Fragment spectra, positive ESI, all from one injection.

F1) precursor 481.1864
{(137.0598, 999)[C8H9O2+]  (161.0600, 49)[C10H9O2+]  (265.0853, 149)[C17H13O3+]  (285.1123, 178)[C17H17O4+]  (297.1124, 376)[C18H17O4+]  (315.1229, 255)[C18H19O5+]  (336.8419, 42)  (447.1390, 52)  (464.1650, 245)}
Annotation: Ion formula probably C27H29O8+. (p = 0.86). RT = 252 s

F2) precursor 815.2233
{(71.0499, 71)[C4H7O+]  (85.0290, 117)[C4H5O2+]  (129.0546, 47)[C6H9O3+]  (315.0483, 77)  (327.0493, 244)[C17H11O7+]  (336.8768, 64)  (345.0605, 467)[C17H13O8+]  (367.7249, 42)  (369.0605, 101)[C19H13O8+]  (393.0615, 97)[C21H13O8+]  (411.0723, 59)[C21H15O9+]  (471.0978, 55)[C16H23O16+]  (489.1041, 125)[C23H21O12+]  (507.1134, 999)[C23H23O13+]  (746.1954, 67)}
Annotation: C35H43O22+; most likely C35H42O22 as [M+H]+. No structure assigned. Likely class: Flavonoids. (p = 0.85). RT = 229 s

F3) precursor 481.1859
{(137.0597, 999)[C8H9O2+]  (265.0854, 120)[C17H13O3+]  (285.1122, 194)[C17H17O4+]  (297.1124, 327)[C18H17O4+]  (315.1223, 265)[C18H19O5+]  (319.0457, 41)[C15H11O8+]}
Annotation: Ion formula probably C27H29O8+. (p = 0.86). RT = 250 s

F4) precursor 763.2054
{(331.0999, 999)[C12H20NaO9+]  (617.1467, 122)[C27H30NaO15+]  (763.2045, 145)[C33H40NaO19+ (precursor)]}
Annotation: Likely Kaempferol-3-Glucoside-2''-Rhamnoside-7-Rhamnoside, CC1OC(Oc2cc(O)c3c(=O)c(OC4OC(CO)C(O)C(O)C4OC4OC(C)C(O)C(O)C4O)c(-c4ccc(O)cc4)oc3c2)C(O)C(O)C1O or a close isomer (C33H40O19, [M+Na]+). Likely class: Flavonoids. (p = 0.74). RT = 255 s.
Candidates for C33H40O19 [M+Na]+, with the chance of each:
  Kaempferol-3-Glucoside-2''-Rhamnoside-7-Rhamnoside, CC1OC(Oc2cc(O)c3c(=O)c(OC4OC(CO)C(O)C(O)C4OC4OC(C)C(O)C(O)C4O)c(-c4ccc(O)cc4)oc3c2)C(O)C(O)C1O, p=0.74
  CC1OC(Oc2c(-c3ccc(O)cc3)oc3cc(OC4OC(CO)C(O)C(O)C4OC4OC(C)C(O)C(O)C4O)cc(O)c3c2=O)C(O)C(O)C1O, p=0.08
  Kaempferol-3-O-robinoside-7-O-rhamnoside, CC1OC(OCC2OC(Oc3c(-c4ccc(O)cc4)oc4cc(OC5OC(C)C(O)C(O)C5O)cc(O)c4c3=O)C(O)C(O)C2O)C(O)C(O)C1O, p=0.07
  Grosvenorine, CC1OC(Oc2c(-c3ccc(O)cc3)oc3cc(OC4OC(C)C(O)C(O)C4OC4OC(CO)C(O)C(O)C4O)cc(O)c3c2=O)C(O)C(O)C1O, p=0.03
  not listed, p=0.08

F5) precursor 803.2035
{(145.0283, 42)[C9H5O2+]  (177.0546, 999)[C10H9O3+]  (219.0652, 84)[C12H11O4+]  (303.0512, 158)[C15H11O7+]  (327.0497, 133)[C17H11O7+]  (336.8416, 56)  (339.1078, 147)[C16H19O8+]  (353.0668, 43)[C19H13O7+]  (369.0611, 72)[C19H13O8+]  (447.0940, 47)[C21H19O11+]  (521.1062, 89)[C27H21O11+]  (641.1494, 192)[C31H29O15+]  (746.3726, 40)}
Annotation: C37H39O20+; most likely C37H38O20 as [M+H]+. No structure assigned. Likely class: Flavonoids. (p = 0.89). RT = 248 s.
Candidates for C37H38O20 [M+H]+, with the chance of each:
  COc1cc(C=CC(=O)OCC2OC(OC3C(Oc4c(-c5ccc(O)c(O)c5)oc5cc(O)cc(O)c5c4=O)OC(CO)C(O)C3O)C(O)C(O)C2O)ccc1O, p=0.18
  COc1cc(C=CC(=O)OCC2OC(Oc3c(-c4ccc(O)c(O)c4)oc4cc(O)cc(O)c4c3=O)C(OC3OC(CO)C(O)C(O)C3O)C(O)C2O)ccc1O, p=0.14
  COc1cc(C=CC(=O)OC2C(Oc3c(-c4ccc(O)c(O)c4)oc4cc(OC5OC(CO)C(O)C(O)C5O)cc(O)c4c3=O)OC(CO)C(O)C2O)ccc1O, p=0.04
  not listed, p=0.64

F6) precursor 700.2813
{(137.0597, 809)[C8H9O2+]  (161.0600, 111)[C10H9O2+]  (175.0755, 223)[C11H11O2+]  (187.0753, 79)[C12H11O2+]  (251.1068, 46)[C17H15O2+]  (279.1016, 253)[C18H15O3+]  (311.1277, 999)[C19H19O4+]  (311.1622, 63)  (313.0818, 41)  (323.1271, 390)[C20H19O4+]  (341.1385, 131)[C20H21O5+]}
Annotation: Tentatively COc1cc(C2Oc3c(OC)cc(C=CCOC4OC(CO)C(O)C(O)C4O)cc3C2CO)ccc1OC1OC(CO)C(O)C(O)C1O or a related isomer (C32H42O16, [M+NH4]+). Likely class: 2-arylbenzofuran flavonoids. (p = 0.53). RT = 237 s

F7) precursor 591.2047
{(157.0457, 20)  (158.0235, 24)  (219.0631, 32)[C10H12NaO4+]  (232.0701, 148)[C11H13NaO4+•]  (313.3083, 26)  (336.8343, 43)  (351.1053, 167)[C15H20NaO8+]  (363.0996, 31)  (365.1196, 77)[C16H22NaO8+]  (429.1514, 183)[C21H26NaO8+]  (439.4840, 21)  (591.2043, 999)[C27H36NaO13+ (precursor)]}
Annotation: Tentatively Citrusin B, COc1cc(C(O)C(CO)Oc2c(OC)cc(C=CCO)cc2OC)ccc1OC1OC(CO)C(O)C(O)C1O or a related isomer (C27H36O13, [M+Na]+). Likely class: Lignan glycosides. (p = 0.58). RT = 250 s.
Candidates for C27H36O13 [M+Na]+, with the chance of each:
  Citrusin B, COc1cc(C(O)C(CO)Oc2c(OC)cc(C=CCO)cc2OC)ccc1OC1OC(CO)C(O)C(O)C1O, p=0.58
  not listed, p=0.42

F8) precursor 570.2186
{(137.0596, 227)[C8H9O2+]  (161.0597, 172)[C10H9O2+]  (162.0676, 105)[C10H10O2+•]  (163.0752, 44)[C10H11O2+]  (175.0390, 59)[C10H7O3+]  (177.0548, 57)[C10H9O3+]  (179.0704, 66)[C10H11O3+]  (201.0546, 937)[C12H9O3+]  (219.0651, 468)[C12H11O4+]  (231.0654, 87)[C13H11O4+]  (293.0825, 83)[C18H13O4+]  (297.1122, 66)[C18H17O4+]  (307.0973, 151)[C19H15O4+]  (323.0914, 117)  (324.1806, 63)[C17H26NO5+]  (325.1066, 999)  (325.1431, 59)[C20H21O4+]  (336.8343, 59)  (337.1083, 142)  (343.1177, 176)[C19H19O6+]  (355.1178, 519)}
Annotation: C26H36NO13+; most likely C26H32O13 as [M+NH4]+. No structure assigned. (p = 0.98). RT = 246 s.
Candidates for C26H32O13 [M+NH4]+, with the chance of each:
  COc1cc(C=CC(=O)O)ccc1OC(CO)C(O)c1ccc(OC2OC(CO)C(O)C(O)C2O)c(OC)c1, p=0.08
  COc1cc(C(OC2OC(CO)C(O)C(O)C2O)C(CO)Oc2ccc(C=CC(=O)O)cc2OC)ccc1O (in silico), p=0.05
  not listed, p=0.87

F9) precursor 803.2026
{(67.9347, 40)  (77.8832, 43)  (145.0497, 54)[C6H9O4+]  (151.1035, 43)  (175.0748, 54)[C11H11O2+]  (177.0546, 999)[C10H9O3+]  (199.1163, 53)  (219.0668, 73)  (303.0502, 163)[C15H11O7+]  (319.9198, 58)  (327.0498, 103)[C17H11O7+]  (339.1060, 137)  (444.1517, 52)  (480.9770, 65)  (521.1084, 124)  (641.1470, 250)[C29H30NaO15+]}
Annotation: Ion formula probably C35H40NaO20+. This ion alone may not settle the call. (p = 0.60). RT = 250 s

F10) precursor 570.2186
{(52.0048, 43)  (59.9280, 46)  (64.8936, 59)  (82.9302, 85)  (137.0597, 219)[C8H9O2+]  (161.0598, 170)[C10H9O2+]  (179.0700, 71)[C10H11O3+]  (180.1491, 66)  (201.0546, 798)[C12H9O3+]  (219.0649, 537)[C12H11O4+]  (231.0656, 131)[C13H11O4+]  (237.8678, 62)  (250.2587, 64)  (293.0795, 176)  (307.0967, 85)[C19H15O4+]  (323.0910, 135)  (325.1071, 999)  (326.1962, 183)[C17H28NO5+]  (336.8323, 155)  (336.8710, 100)  (337.1075, 135)  (343.1184, 235)[C19H19O6+]  (355.1171, 453)  (356.0242, 73)[C13H10NO11+]  (533.2275, 71)}
Annotation: C26H36NO13+; most likely C26H32O13 as [M+NH4]+. No structure assigned. (p = 0.94). RT = 243 s.
Candidates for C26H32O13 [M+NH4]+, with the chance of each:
  COc1cc(C=CC(=O)O)ccc1OC(CO)C(O)c1ccc(OC2OC(CO)C(O)C(O)C2O)c(OC)c1, p=0.08
  COc1cc(C(OC2OC(CO)C(O)C(O)C2O)C(CO)Oc2ccc(C=CC(=O)O)cc2OC)ccc1O (in silico), p=0.05
  not listed, p=0.87

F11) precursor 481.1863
{(137.0597, 999)[C8H9O2+]  (265.0858, 120)[C17H13O3+]  (271.0955, 41)[C16H15O4+]  (285.1117, 144)[C17H17O4+]  (297.1125, 278)[C18H17O4+]  (309.1125, 41)[C19H17O4+]  (315.1221, 211)[C18H19O5+]}
Annotation: Ion formula probably C27H29O8+. (p = 0.86). RT = 247 s

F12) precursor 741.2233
{(71.0498, 163)[C4H7O+]  (85.0290, 312)[C4H5O2+]  (129.0547, 144)[C6H9O3+]  (147.0653, 47)[C6H11O4+]  (287.0550, 999)[C15H11O6+]  (329.0656, 67)[C17H13O7+]  (433.1134, 131)[C21H21O10+]}
Annotation: Tentatively CC1OC(Oc2c(-c3ccc(O)cc3)oc3cc(OC4OC(CO)C(O)C(O)C4OC4OC(C)C(O)C(O)C4O)cc(O)c3c2=O)C(O)C(O)C1O or a related isomer (C33H40O19, [M+H]+). Likely class: Flavonoids. (p = 0.53). RT = 255 s.
Candidates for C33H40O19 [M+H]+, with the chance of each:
  Kaempferol-3-Glucoside-2''-Rhamnoside-7-Rhamnoside, CC1OC(Oc2cc(O)c3c(=O)c(OC4OC(CO)C(O)C(O)C4OC4OC(C)C(O)C(O)C4O)c(-c4ccc(O)cc4)oc3c2)C(O)C(O)C1O, p=0.16
  CC1OC(Oc2cc(O)c3c(=O)c(OC4OC(C)C(O)C(O)C4OC4OC(CO)C(O)C(O)C4O)c(-c4ccc(O)cc4)oc3c2)C(O)C(O)C1O, p=0.10
  CC1OC(Oc2c(-c3ccc(O)cc3)oc3cc(OC4OC(CO)C(O)C(O)C4OC4OC(C)C(O)C(O)C4O)cc(O)c3c2=O)C(O)C(O)C1O, p=0.09
  CC1OC(Oc2cc(O)c3c(=O)c(OC4OC(C)C(OC5OC(CO)C(O)C(O)C5O)C(O)C4O)c(-c4ccc(O)cc4)oc3c2)C(O)C(O)C1O, p=0.08
  not listed, p=0.57

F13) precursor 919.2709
{(69.0343, 52)[C4H5O+]  (71.0498, 77)[C4H7O+]  (85.0290, 398)[C4H5O2+]  (97.0288, 57)[C5H5O2+]  (111.0445, 48)[C6H7O2+]  (127.0391, 80)[C6H7O3+]  (129.0546, 160)[C6H9O3+]  (145.0494, 150)[C6H9O4+]  (147.0653, 73)[C6H11O4+]  (163.0390, 100)[C9H7O3+]  (303.0499, 999)[C15H11O7+]  (345.0609, 96)[C17H13O8+]  (413.0884, 62)[C21H17O9+]  (431.0988, 101)[C21H19O10+]  (449.1071, 223)[C21H21O11+]  (611.1555, 46)}
Annotation: Tentatively CC1OC(OCC2OC(OC3C(Oc4c(-c5ccc(O)c(O)c5)oc5cc(OC6OC(C)C(O)C(O)C6O)cc(O)c5c4=O)OC(CO)C(O)C3O)C(O)C(O)C2O)C(O)C(O)C1O or a related isomer (C39H50O25, [M+H]+). (p = 0.53). RT = 242 s.
Candidates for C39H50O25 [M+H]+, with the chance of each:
  CC1OC(OCC2OC(OC3C(Oc4c(-c5ccc(O)c(O)c5)oc5cc(OC6OC(C)C(O)C(O)C6O)cc(O)c5c4=O)OC(CO)C(O)C3O)C(O)C(O)C2O)C(O)C(O)C1O, p=0.14
  CC1OC(OCC2OC(Oc3c(-c4ccc(O)c(O)c4)oc4cc(OC5OC(C)C(O)C(O)C5O)cc(O)c4c3=O)C(OC3OC(CO)C(O)C(O)C3O)C(O)C2O)C(O)C(O)C1O, p=0.05
  Quercetin 3-(glucosyl-(1->4)-rhamnoside) 7-rutinoside, CC1OC(OCC2OC(Oc3cc(O)c4c(=O)c(OC5OC(C)C(OC6OC(CO)C(O)C(O)C6O)C(O)C5O)c(-c5ccc(O)c(O)c5)oc4c3)C(O)C(O)C2O)C(O)C(O)C1O, p=0.05
  CC1OC(Oc2cc(O)c3c(=O)c(OC4OC(COC5OC(C)C(O)C(OC6OC(CO)C(O)C(O)C6O)C5O)C(O)C(O)C4O)c(-c4ccc(O)c(O)c4)oc3c2)C(O)C(O)C1O (in silico), p=0.05
  CC1OC(Oc2cc(O)c3c(=O)c(OC4OC(COC5OC(CO)C(O)C(O)C5O)C(O)C(O)C4OC4OC(C)C(O)C(O)C4O)c(-c4ccc(O)c(O)c4)oc3c2)C(O)C(O)C1O (in silico), p=0.05
  not listed, p=0.66

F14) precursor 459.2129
{(118.0654, 114)[C8H8N+]  (134.0601, 999)[C8H8NO+]  (459.2127, 734)[C24H31N2O7+ (precursor)]}
Annotation: Ion formula C24H31N2O7+; adduct and structure open. This scan alone may not settle the call. (p = 0.96). RT = 226 s

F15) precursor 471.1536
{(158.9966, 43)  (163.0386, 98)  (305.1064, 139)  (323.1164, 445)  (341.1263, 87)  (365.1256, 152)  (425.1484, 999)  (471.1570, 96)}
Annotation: Tentative formulas, best first: C18H31O12S+, score 0.85; C27H23N2O6+, score 0.09. Under C18H31O12S+: main product ions: 425.1484 C17H29O10S+, 365.1256 C15H25O8S+, 341.1263 C13H25O8S+, 323.1164 C13H23O7S+, 305.1064 C13H21O6S+, 163.0386 C9H7O3+, 158.9966 C2H7O6S+. Precursor loses CH2O2 to 425.1484. RT = 236 s

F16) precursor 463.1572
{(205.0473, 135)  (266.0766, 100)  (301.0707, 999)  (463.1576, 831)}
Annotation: Ion formula C21H28NaO10+; adduct and structure open. This scan alone may not settle the call. RT = 229 s

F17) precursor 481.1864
{(137.0597, 999)[C8H9O2+]  (265.0856, 127)[C17H13O3+]  (285.1121, 133)[C17H17O4+]  (297.1119, 300)[C18H17O4+]  (315.1227, 244)[C18H19O5+]}
Annotation: Ion formula probably C27H29O8+. (p = 0.86). RT = 248 s

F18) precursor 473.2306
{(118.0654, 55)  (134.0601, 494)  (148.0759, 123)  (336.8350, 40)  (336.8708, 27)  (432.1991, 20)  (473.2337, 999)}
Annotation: Tentative formulas, best first: C22H37N2O7S+, score 0.10. Small ions: 118.0654 C8H8N+. RT = 246 s

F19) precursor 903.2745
{(71.0498, 76)[C4H7O+]  (85.0289, 337)[C4H5O2+]  (97.0288, 42)[C5H5O2+]  (127.0393, 87)[C6H7O3+]  (129.0547, 145)[C6H9O3+]  (145.0495, 112)[C6H9O4+]  (147.0651, 53)[C6H11O4+]  (163.0390, 224)[C9H7O3+]  (287.0549, 999)[C15H11O6+]  (329.0656, 85)[C17H13O7+]  (397.0922, 98)[C21H17O8+]  (415.1023, 70)[C21H19O9+]  (433.1135, 189)[C21H21O10+]  (595.1668, 42)[C27H31O15+]}
Annotation: Tentatively CC1OC(OCC2OC(OC3C(Oc4c(-c5ccc(O)cc5)oc5cc(OC6OC(C)C(O)C(O)C6O)cc(O)c5c4=O)OC(CO)C(O)C3O)C(O)C(O)C2O)C(O)C(O)C1O or a related isomer (C39H50O24, [M+H]+). Likely class: Flavonoids. (p = 0.52). RT = 249 s.
Candidates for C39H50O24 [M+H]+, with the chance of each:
  CC1OC(Oc2c(-c3ccc(O)cc3)oc3cc(OC4OC(C)C(O)C(O)C4OC4OC(CO)C(O)C(O)C4OC4OC(CO)C(O)C(O)C4O)cc(O)c3c2=O)C(O)C(O)C1O, p=0.13
  CC1OC(OCC2OC(OC3C(Oc4c(-c5ccc(O)cc5)oc5cc(OC6OC(C)C(O)C(O)C6O)cc(O)c5c4=O)OC(CO)C(O)C3O)C(O)C(O)C2O)C(O)C(O)C1O, p=0.08
  CC1OC(OC2C(O)C(C)OC(Oc3cc(O)c4c(=O)c(OC5OC(COC6OC(CO)C(O)C(O)C6O)C(O)C(O)C5O)c(-c5ccc(O)cc5)oc4c3)C2O)C(O)C(O)C1O, p=0.07
  CC1OC(Oc2cc(O)c3c(=O)c(OC4OC(C)C(OC5OC(CO)C(O)C(O)C5O)C(O)C4O)c(-c4ccc(O)cc4)oc3c2)C(O)C(O)C1OC1OC(CO)C(O)C(O)C1O, p=0.04
  not listed, p=0.68

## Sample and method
Organism or sample type: Crotalaria sagittalis
Acquired on: Orbitrap Fusion
Study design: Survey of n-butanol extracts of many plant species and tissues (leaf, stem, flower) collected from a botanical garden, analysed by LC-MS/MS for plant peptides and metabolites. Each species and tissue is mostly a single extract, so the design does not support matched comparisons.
Setting: botanical garden, adult live plants
Data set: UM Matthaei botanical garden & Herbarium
